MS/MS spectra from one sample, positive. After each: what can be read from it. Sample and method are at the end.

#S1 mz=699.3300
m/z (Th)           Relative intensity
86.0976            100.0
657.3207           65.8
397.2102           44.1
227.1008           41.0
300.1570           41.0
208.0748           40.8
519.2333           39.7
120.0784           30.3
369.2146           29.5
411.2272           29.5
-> Losses from the precursor: C2H2O to 657.3207. By mass alone: 86.0976 C5H12N+. No formula scored well. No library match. tR 2.7 min.

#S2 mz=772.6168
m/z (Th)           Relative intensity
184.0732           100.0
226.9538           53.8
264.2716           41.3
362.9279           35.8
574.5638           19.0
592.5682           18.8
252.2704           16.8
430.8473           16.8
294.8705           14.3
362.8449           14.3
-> Tentative composition C44H87NO7P+. A better scan would help confirm this. Some main peaks are unassigned, so the spectrum may be mixed. tR 6.7 min.

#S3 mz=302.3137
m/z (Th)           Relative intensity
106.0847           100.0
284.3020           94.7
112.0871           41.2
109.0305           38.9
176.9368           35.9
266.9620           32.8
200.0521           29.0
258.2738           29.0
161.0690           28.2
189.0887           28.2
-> No formula scored well. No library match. tR 5.1 min.

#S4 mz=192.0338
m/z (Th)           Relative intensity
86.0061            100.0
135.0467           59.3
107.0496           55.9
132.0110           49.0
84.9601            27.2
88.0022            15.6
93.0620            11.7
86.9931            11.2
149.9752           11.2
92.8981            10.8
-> Tentative composition C6H10NO4S+. A better scan would help confirm this. Some main peaks are unassigned, so the spectrum may be mixed. tR 1.5 min.

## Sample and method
Mass spectrometer: maXis
Preparation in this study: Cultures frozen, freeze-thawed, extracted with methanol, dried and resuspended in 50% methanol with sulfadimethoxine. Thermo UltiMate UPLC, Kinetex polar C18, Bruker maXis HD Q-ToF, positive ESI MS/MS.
Medium: fecal culture medium with bile salts
Run type: medium control
Method: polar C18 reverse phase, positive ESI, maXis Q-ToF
Time: 72 h anaerobic incubation
Extract: methanol
Strain: Bifidobacterium breve JCP7499
Data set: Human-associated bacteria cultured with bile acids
